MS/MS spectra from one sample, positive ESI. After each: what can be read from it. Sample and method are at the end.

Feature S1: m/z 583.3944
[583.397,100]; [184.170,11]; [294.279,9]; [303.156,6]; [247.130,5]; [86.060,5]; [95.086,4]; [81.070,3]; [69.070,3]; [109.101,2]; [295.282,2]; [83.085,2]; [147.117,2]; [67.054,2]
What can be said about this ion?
Composition C34H56NaO6+; not identified further. This ion alone may not settle the call. tR 551 s.
Peak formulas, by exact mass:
m/z 67.054 C5H7+
m/z 69.070 C5H9+
m/z 81.070 C6H9+
m/z 83.085 C6H11+
m/z 95.086 C7H11+
m/z 109.101 C8H13+
m/z 147.117 C11H15+
m/z 247.130 C13H20NaO3+
m/z 303.156 C16H24NaO4+
m/z 583.397 C34H56NaO6+ precursor

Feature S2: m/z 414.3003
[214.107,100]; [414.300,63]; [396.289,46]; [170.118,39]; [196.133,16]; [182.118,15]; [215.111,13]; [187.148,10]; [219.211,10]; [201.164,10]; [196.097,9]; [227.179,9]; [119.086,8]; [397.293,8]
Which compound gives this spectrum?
C26H40NO3+; most likely C26H39NO3 as [M+H]+. No structure assigned. tR 551 s.
Peak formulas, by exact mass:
m/z 119.086 C9H11+
m/z 170.118 C9H16NO2+
m/z 182.118 C10H16NO2+
m/z 187.148 C14H19+
m/z 196.097 C10H14NO3+
m/z 196.133 C11H18NO2+
m/z 201.164 C15H21+
m/z 219.211 C16H27+
m/z 227.179 C17H23+
m/z 396.289 C26H38NO2+ loss of H2O
m/z 414.300 C26H40NO3+ precursor
Structure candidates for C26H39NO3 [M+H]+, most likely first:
CC=C(C)C1C=CC2CC(C)CC(C)C2C1C(O)=C1C(=O)C(C(C)CC)N(C)C1=O, p=0.28
Trichobotrysin E, CC=C(C)C1C(C)=CC2CCCC(C)C2C1C(O)=C1C(=O)C(C(C)CC)N(C)C1=O, p=0.17
other, p=0.55

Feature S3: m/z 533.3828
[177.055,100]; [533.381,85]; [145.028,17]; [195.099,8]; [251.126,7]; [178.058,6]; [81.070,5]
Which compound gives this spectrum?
Composition C32H53O6+; not identified further. A better scan would help confirm this. tR 551 s.
Peak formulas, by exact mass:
m/z 81.070 C6H9+
m/z 145.028 C9H5O2+
m/z 177.055 C10H9O3+
m/z 533.381 C32H53O6+ precursor

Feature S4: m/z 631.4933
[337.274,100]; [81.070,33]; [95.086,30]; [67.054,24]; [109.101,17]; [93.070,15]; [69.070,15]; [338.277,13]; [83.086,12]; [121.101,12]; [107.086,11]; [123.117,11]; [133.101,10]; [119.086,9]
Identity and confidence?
Best ion formula, uncertain: C39H67O6+. tR 552 s.
Peak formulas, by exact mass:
m/z 67.054 C5H7+
m/z 69.070 C5H9+
m/z 81.070 C6H9+
m/z 83.086 C6H11+
m/z 93.070 C7H9+
m/z 95.086 C7H11+
m/z 107.086 C8H11+
m/z 109.101 C8H13+
m/z 119.086 C9H11+
m/z 121.101 C9H13+
m/z 123.117 C9H15+
m/z 133.101 C10H13+
m/z 337.274 C21H37O3+

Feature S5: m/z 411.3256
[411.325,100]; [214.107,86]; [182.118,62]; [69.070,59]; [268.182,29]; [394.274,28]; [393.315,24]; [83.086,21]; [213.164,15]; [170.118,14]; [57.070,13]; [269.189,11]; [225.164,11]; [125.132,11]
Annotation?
Composition C28H43O2+; not identified further. Class: Steroids and steroid derivatives. A better scan would help confirm this. tR 553 s.
Peak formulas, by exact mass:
m/z 57.070 C4H9+
m/z 69.070 C5H9+
m/z 83.086 C6H11+
m/z 125.132 C9H17+
m/z 213.164 C16H21+
m/z 225.164 C17H21+
m/z 268.182 C19H24O+•
m/z 393.315 C28H41O+ loss of H2O
m/z 411.325 C28H43O2+ precursor
Structure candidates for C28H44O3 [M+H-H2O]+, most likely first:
Ergosterol peroxide, CC(C)C(C)C=CC(C)C1CCC2C1(C)CCC1C23C=CC2(CC(O)CCC12C)OO3, p=0.08
CC(C)C(C)C=CC(C)C1CCC2C(=CC3OOCC4=C3CC(O)CC4)CCCC21C, p=0.04
other, p=0.88

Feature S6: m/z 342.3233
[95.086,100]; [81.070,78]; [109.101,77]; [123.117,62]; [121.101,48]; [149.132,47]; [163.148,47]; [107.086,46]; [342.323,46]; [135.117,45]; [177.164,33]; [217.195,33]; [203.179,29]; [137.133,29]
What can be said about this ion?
Best ion formula, uncertain: C25H41+. What was isolated is the M+1 isotope of that ion. tR 553 s.

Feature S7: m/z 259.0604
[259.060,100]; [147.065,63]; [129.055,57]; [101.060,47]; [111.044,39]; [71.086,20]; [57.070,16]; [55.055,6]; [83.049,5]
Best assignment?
Best ion formula, uncertain: C14H11O5+. tR 553 s.

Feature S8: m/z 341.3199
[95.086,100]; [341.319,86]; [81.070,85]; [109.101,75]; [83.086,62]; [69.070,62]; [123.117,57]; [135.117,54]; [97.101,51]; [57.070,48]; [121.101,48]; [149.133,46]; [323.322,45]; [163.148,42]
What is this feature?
Composition C25H41+; not identified further. A better scan would help confirm this. tR 553 s.
Peak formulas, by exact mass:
m/z 57.070 C4H9+
m/z 69.070 C5H9+
m/z 81.070 C6H9+
m/z 83.086 C6H11+
m/z 95.086 C7H11+
m/z 97.101 C7H13+
m/z 109.101 C8H13+
m/z 121.101 C9H13+
m/z 123.117 C9H15+
m/z 135.117 C10H15+
m/z 149.133 C11H17+
m/z 163.148 C12H19+
m/z 341.319 C25H41+ precursor

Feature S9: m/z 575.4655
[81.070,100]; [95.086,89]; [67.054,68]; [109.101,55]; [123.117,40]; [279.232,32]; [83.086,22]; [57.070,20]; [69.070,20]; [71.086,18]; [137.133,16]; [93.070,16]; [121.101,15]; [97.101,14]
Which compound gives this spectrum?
Best ion formula, uncertain: C36H63O5+. tR 553 s.
Peak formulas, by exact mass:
m/z 57.070 C4H9+
m/z 67.054 C5H7+
m/z 69.070 C5H9+
m/z 71.086 C5H11+
m/z 81.070 C6H9+
m/z 83.086 C6H11+
m/z 93.070 C7H9+
m/z 95.086 C7H11+
m/z 97.101 C7H13+
m/z 109.101 C8H13+
m/z 121.101 C9H13+
m/z 123.117 C9H15+
m/z 137.133 C10H17+
m/z 279.232 C18H31O2+

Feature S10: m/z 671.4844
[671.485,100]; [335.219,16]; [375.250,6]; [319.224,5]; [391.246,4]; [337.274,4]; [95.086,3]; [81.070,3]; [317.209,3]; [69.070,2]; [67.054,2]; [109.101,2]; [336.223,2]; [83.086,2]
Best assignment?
Best ion formula, uncertain: C39H68NaO7+. tR 554 s.
Peak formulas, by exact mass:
m/z 67.054 C5H7+
m/z 69.070 C5H9+
m/z 81.070 C6H9+
m/z 83.086 C6H11+
m/z 95.086 C7H11+
m/z 109.101 C8H13+
m/z 317.209 C18H30NaO3+
m/z 319.224 C18H32NaO3+
m/z 335.219 C18H32NaO4+
m/z 337.274 C21H37O3+
m/z 375.250 C21H36NaO4+
m/z 391.246 C21H36NaO5+
m/z 671.485 C39H68NaO7+ precursor

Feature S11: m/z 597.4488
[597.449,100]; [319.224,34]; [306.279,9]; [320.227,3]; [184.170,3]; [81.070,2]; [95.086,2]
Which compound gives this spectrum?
Best ion formula, uncertain: C36H62NaO5+. tR 554 s.
Peak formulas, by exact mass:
m/z 81.070 C6H9+
m/z 95.086 C7H11+
m/z 319.224 C18H32NaO3+
m/z 597.449 C36H62NaO5+ precursor
Structure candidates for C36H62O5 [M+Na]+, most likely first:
CCC=CCC=CCC(O)CCCCCCCCC(=O)OC(CC=CCC=CCC)CCCCCCCCC(=O)O, p=0.18
CCCCCC1OC1CC=CCCCCCCCC(=O)OC(=O)CCCCCCCC=CCC1OC1CCCCC (in silico), p=0.04
other, p=0.78

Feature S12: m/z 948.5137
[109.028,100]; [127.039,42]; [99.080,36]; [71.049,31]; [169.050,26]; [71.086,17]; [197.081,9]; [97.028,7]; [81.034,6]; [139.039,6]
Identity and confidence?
Best ion formula, uncertain: C46H78NO19+. tR 555 s.
Peak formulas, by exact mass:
m/z 71.049 C4H7O+
m/z 71.086 C5H11+
m/z 81.034 C5H5O+
m/z 97.028 C5H5O2+
m/z 99.080 C6H11O+
m/z 109.028 C6H5O2+
m/z 127.039 C6H7O3+
m/z 139.039 C7H7O3+
m/z 169.050 C8H9O4+
m/z 197.081 C10H13O4+

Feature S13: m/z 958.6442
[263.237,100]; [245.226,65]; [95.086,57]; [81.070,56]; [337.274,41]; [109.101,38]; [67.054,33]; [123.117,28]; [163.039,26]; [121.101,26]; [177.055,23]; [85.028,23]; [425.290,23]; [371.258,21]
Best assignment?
Small ions: 123.117 C9H15+, 121.101 C9H13+, 109.101 C8H13+, 95.086 C7H11+, 85.028 C4H5O2+, 81.070 C6H9+, 67.054 C5H7+. tR 555 s.

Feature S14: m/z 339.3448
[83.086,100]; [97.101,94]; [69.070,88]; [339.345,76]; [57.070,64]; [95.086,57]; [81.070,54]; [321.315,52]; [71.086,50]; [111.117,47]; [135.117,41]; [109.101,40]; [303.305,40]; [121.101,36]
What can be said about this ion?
C22H44NO+; most likely C22H43NO as [M+H]+. No structure assigned. What was isolated is the M+1 isotope of that ion. tR 556 s.

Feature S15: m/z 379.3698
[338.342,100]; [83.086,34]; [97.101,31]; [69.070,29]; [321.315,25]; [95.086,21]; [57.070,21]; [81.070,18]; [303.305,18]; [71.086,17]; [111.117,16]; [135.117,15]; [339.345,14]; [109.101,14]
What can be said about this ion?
Small ions: 135.117 C10H15+, 111.117 C8H15+, 109.101 C8H13+, 97.101 C7H13+, 95.086 C7H11+, 83.086 C6H11+, 81.070 C6H9+, 71.086 C5H11+, 69.070 C5H9+, 57.070 C4H9+. tR 556 s.

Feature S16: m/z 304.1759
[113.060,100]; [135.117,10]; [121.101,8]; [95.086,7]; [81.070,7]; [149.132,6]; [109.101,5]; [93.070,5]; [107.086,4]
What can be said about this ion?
[M+NH4]+ of C14H22O6; best candidate, uncertain: C=C(C)C(=O)OCCOCCOCCOC(=O)C(=C)C. tR 557 s.
Peak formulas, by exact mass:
m/z 81.070 C6H9+
m/z 93.070 C7H9+
m/z 95.086 C7H11+
m/z 107.086 C8H11+
m/z 109.101 C8H13+
m/z 113.060 C6H9O2+
m/z 121.101 C9H13+
m/z 135.117 C10H15+
m/z 149.132 C11H17+
Structure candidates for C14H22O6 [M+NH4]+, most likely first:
C=C(C)C(=O)OCCOCCOCCOC(=O)C(=C)C, p=0.68
other, p=0.32

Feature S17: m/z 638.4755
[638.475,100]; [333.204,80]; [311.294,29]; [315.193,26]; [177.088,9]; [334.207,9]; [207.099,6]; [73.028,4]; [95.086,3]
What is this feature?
Best ion formula, uncertain: C38H65NNaO5+. This ion alone may not settle the call. tR 557 s.
Peak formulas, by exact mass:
m/z 73.028 C3H5O2+
m/z 95.086 C7H11+
m/z 177.088 C9H14NaO2+
m/z 207.099 C10H16NaO3+
m/z 311.294 C20H39O2+
m/z 315.193 C18H28NaO3+
m/z 333.204 C18H30NaO4+
m/z 638.475 C38H65NNaO5+ precursor

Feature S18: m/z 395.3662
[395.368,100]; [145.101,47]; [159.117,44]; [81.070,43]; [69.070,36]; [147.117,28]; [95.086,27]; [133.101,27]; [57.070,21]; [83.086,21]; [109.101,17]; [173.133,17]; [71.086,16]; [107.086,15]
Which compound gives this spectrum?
C29H47+; most likely C29H50O2 as [M+H-2H2O]+. No structure assigned. tR 557 s.
Peak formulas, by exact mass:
m/z 57.070 C4H9+
m/z 69.070 C5H9+
m/z 71.086 C5H11+
m/z 81.070 C6H9+
m/z 83.086 C6H11+
m/z 95.086 C7H11+
m/z 107.086 C8H11+
m/z 109.101 C8H13+
m/z 133.101 C10H13+
m/z 145.101 C11H13+
m/z 147.117 C11H15+
m/z 159.117 C12H15+
m/z 173.133 C13H17+
m/z 395.368 C29H47+ precursor

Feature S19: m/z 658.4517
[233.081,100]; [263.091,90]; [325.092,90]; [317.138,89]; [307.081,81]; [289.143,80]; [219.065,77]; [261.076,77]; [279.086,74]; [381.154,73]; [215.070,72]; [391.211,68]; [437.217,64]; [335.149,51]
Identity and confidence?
Best ion formula, uncertain: C35H64NO10+. tR 558 s.
Peak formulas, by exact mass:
m/z 215.070 C13H11O3+
m/z 219.065 C12H11O4+
m/z 233.081 C13H13O4+
m/z 261.076 C14H13O5+
m/z 263.091 C14H15O5+
m/z 279.086 C14H15O6+
m/z 289.143 C17H21O4+
m/z 307.081 C15H15O7+
m/z 317.138 C18H21O5+
m/z 325.092 C15H17O8+
m/z 335.149 C18H23O6+

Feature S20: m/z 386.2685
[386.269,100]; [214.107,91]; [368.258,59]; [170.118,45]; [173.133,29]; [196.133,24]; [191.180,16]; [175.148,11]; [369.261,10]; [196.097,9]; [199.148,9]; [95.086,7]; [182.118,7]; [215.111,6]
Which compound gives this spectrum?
C24H36NO3+; most likely C24H35NO3 as [M+H]+. No structure assigned. tR 558 s.
Peak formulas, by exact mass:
m/z 95.086 C7H11+
m/z 170.118 C9H16NO2+
m/z 173.133 C13H17+
m/z 175.148 C13H19+
m/z 182.118 C10H16NO2+
m/z 191.180 C14H23+
m/z 196.097 C10H14NO3+
m/z 196.133 C11H18NO2+
m/z 199.148 C15H19+
m/z 368.258 C24H34NO2+ loss of H2O
m/z 386.269 C24H36NO3+ precursor

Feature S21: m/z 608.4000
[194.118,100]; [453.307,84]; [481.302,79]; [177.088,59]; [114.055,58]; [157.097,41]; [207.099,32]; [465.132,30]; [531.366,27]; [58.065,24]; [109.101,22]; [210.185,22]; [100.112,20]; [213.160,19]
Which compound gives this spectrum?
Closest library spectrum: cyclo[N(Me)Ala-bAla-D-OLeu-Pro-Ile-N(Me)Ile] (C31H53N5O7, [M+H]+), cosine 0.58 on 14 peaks; too weak to name it. Small ions: 157.097 C7H13N2O2+, 114.055 C5H8NO2+, 109.101 C8H13+, 100.112 C6H14N+, 58.065 C3H8N+. tR 558 s.

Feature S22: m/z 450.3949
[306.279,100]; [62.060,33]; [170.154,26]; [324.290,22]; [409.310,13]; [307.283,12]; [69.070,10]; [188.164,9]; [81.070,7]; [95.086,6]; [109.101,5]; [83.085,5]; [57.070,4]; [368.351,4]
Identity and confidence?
C28H52NO3+; most likely C28H51NO3 as [M+H]+. No structure assigned. Class: Fatty Acyls. tR 559 s.
Peak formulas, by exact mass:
m/z 57.070 C4H9+
m/z 62.060 C2H8NO+
m/z 69.070 C5H9+
m/z 81.070 C6H9+
m/z 83.085 C6H11+
m/z 95.086 C7H11+
m/z 109.101 C8H13+
m/z 170.154 C10H20NO+
m/z 188.164 C10H22NO2+
m/z 306.279 C20H36NO+
m/z 324.290 C20H38NO2+
Structure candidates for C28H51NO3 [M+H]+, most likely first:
CCCCCC=CCC=CCCCCCCCC(=O)NCCOC(=O)CCCCCCC (in silico), p=0.15
other, p=0.85

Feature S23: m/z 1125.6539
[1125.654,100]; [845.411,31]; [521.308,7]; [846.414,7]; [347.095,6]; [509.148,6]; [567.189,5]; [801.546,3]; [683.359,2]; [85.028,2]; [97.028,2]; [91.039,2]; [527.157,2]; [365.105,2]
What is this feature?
Small ions: 97.028 C5H5O2+, 91.039 C3H7O3+, 85.028 C4H5O2+. tR 559 s.

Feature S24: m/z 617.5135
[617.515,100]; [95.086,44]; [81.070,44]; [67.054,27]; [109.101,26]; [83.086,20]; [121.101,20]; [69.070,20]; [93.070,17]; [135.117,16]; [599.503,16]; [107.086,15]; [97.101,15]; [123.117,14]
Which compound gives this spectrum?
Best ion formula, uncertain: C39H69O5+. tR 560 s.
Peak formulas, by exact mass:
m/z 67.054 C5H7+
m/z 69.070 C5H9+
m/z 81.070 C6H9+
m/z 83.086 C6H11+
m/z 93.070 C7H9+
m/z 95.086 C7H11+
m/z 97.101 C7H13+
m/z 107.086 C8H11+
m/z 109.101 C8H13+
m/z 121.101 C9H13+
m/z 123.117 C9H15+
m/z 135.117 C10H15+
m/z 599.503 C39H67O4+ loss of H2O
m/z 617.515 C39H69O5+ precursor

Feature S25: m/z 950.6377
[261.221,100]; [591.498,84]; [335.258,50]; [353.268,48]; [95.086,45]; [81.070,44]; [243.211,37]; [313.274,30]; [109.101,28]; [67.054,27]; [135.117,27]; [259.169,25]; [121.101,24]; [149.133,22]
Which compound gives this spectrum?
Small ions: 149.133 C11H17+, 135.117 C10H15+, 121.101 C9H13+, 109.101 C8H13+, 95.086 C7H11+, 81.070 C6H9+, 67.054 C5H7+. tR 560 s.

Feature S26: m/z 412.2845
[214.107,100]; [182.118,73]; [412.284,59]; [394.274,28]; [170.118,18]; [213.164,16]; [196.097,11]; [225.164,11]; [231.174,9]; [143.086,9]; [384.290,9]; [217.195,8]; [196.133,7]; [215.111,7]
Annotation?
Composition C26H38NO3+; not identified further. tR 560 s.
Peak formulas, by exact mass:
m/z 143.086 C11H11+
m/z 170.118 C9H16NO2+
m/z 182.118 C10H16NO2+
m/z 196.097 C10H14NO3+
m/z 196.133 C11H18NO2+
m/z 213.164 C16H21+
m/z 217.195 C16H25+
m/z 225.164 C17H21+
m/z 231.174 C16H23O+
m/z 384.290 C25H38NO2+ loss of CO
m/z 394.274 C26H36NO2+ loss of H2O
m/z 412.284 C26H38NO3+ precursor

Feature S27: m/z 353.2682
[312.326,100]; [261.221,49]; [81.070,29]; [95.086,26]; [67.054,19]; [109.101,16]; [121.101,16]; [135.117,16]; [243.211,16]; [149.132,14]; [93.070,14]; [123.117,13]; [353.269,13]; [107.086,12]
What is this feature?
Composition C21H37O4+; not identified further. tR 562 s.
Peak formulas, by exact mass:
m/z 67.054 C5H7+
m/z 81.070 C6H9+
m/z 93.070 C7H9+
m/z 95.086 C7H11+
m/z 107.086 C8H11+
m/z 109.101 C8H13+
m/z 121.101 C9H13+
m/z 123.117 C9H15+
m/z 135.117 C10H15+
m/z 149.132 C11H17+
m/z 243.211 C18H27+
m/z 261.221 C18H29O+ loss of C3H8O3
m/z 353.269 C21H37O4+ precursor

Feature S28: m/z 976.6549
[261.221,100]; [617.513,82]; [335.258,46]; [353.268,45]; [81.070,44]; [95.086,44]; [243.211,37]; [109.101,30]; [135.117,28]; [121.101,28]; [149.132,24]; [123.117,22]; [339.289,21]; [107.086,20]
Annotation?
Small ions: 149.132 C11H17+, 135.117 C10H15+, 123.117 C9H15+, 121.101 C9H13+, 109.101 C8H13+, 107.086 C8H11+, 95.086 C7H11+, 81.070 C6H9+. tR 563 s.

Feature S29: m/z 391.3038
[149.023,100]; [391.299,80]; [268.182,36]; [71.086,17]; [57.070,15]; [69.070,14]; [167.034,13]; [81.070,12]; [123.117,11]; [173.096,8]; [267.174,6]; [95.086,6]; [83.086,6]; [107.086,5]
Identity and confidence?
Small ions: 123.117 C9H15+, 107.086 C8H11+, 95.086 C7H11+, 83.086 C6H11+, 81.070 C6H9+, 71.086 C5H11+, 69.070 C5H9+, 57.070 C4H9+. tR 565 s.

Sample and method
Instrument: Q Exactive
Sample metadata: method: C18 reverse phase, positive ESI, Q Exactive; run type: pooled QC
Project: Chemical and Genetic Fungal Diversity
